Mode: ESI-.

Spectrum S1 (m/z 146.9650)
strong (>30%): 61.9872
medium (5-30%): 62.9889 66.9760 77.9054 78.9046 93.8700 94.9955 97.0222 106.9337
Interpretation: Reads as inorganic or metal-containing ion. Retention 18.7 min. Collision energy 30.

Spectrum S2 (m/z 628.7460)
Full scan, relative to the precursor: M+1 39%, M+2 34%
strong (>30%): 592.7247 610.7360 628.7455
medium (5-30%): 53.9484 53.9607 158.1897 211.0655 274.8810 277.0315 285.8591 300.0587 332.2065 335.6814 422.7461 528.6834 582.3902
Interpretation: Reads as inorganic or metal-containing ion. Retention 19.9 min. Collision energy 30.

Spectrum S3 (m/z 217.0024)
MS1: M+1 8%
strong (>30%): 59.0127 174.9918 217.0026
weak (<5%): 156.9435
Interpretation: Candidate ion formulas, none certain: C4H11O6P2- (77% of fragment height); C5H5N4O4S- (82% of fragment height). Losses from the precursor: C2H2O to 174.9918. Retention 20.5 min. Collision energy 30.

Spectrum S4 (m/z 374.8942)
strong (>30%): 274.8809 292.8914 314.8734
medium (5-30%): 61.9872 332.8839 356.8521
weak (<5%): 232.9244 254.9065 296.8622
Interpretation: Reads as inorganic or metal-containing ion. Retention 20.5 min. Collision energy 30.

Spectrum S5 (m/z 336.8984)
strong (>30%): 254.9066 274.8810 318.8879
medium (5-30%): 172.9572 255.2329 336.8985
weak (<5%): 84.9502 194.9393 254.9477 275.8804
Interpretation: Reads as inorganic or metal-containing ion. Retention 20.6 min. Collision energy 30.

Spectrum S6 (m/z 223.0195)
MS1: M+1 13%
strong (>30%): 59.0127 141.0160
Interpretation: Reads as salt cluster ion (C6H9O6Na2-). Retention 21.4 min. Collision energy 30.

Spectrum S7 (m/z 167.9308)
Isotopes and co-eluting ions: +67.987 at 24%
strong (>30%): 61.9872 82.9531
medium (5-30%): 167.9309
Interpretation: Reads as inorganic or metal-containing ion. Retention 21.8 min. Collision energy 30.

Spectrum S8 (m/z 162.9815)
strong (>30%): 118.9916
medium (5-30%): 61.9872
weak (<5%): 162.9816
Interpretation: Tentative composition C3F5O2-. Retention 22.0 min. Collision energy 30.
Peaks: 162.9816 = C3F5O2- (precursor); 118.9916 = C2F5-

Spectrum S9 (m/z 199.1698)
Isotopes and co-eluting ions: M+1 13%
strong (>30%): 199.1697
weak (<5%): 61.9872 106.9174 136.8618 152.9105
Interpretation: Tentative composition C12H23O2-. A better scan would help confirm this. Retention 22.0 min. Collision energy 30.

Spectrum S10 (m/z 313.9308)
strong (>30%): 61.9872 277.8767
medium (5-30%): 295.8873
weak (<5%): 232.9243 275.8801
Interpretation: Reads as inorganic or metal-containing ion. Retention 22.1 min. Collision energy 30.

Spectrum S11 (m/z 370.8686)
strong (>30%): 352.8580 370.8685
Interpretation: Reads as inorganic or metal-containing ion. Retention 22.1 min. Collision energy 30.

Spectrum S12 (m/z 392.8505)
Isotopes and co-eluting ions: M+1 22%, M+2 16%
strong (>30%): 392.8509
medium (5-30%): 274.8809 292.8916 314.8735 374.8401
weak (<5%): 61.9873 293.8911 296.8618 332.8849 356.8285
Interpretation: Reads as inorganic or metal-containing ion. Retention 22.3 min. Collision energy 30.

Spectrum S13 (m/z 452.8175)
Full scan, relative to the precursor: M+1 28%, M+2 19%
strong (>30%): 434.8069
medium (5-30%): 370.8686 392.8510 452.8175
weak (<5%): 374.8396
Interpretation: Reads as inorganic or metal-containing ion. Retention 22.3 min. Collision energy 30.

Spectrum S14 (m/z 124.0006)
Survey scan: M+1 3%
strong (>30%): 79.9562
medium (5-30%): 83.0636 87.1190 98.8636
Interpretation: Reads as inorganic or metal-containing ion. Retention 22.6 min. Collision energy 30.

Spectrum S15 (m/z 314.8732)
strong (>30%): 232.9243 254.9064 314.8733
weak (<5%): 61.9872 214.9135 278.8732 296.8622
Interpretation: Reads as inorganic or metal-containing ion. The spectrum may be mixed. Retention 23.0 min. Collision energy 30.

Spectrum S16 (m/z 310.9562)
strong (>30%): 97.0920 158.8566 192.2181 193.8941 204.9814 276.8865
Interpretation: Reads as inorganic or metal-containing ion. Retention 23.0 min. Collision energy 30.

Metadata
Species: Mus musculus
Acquired on: Thermo Q Exactive HF-X Orbitrap
Extract: acetonitrile/methanol/water 4/4/2
Material: Liver
Method: HILIC negative mode
Treatment: fed (control)
Genotype: wild type
Sample: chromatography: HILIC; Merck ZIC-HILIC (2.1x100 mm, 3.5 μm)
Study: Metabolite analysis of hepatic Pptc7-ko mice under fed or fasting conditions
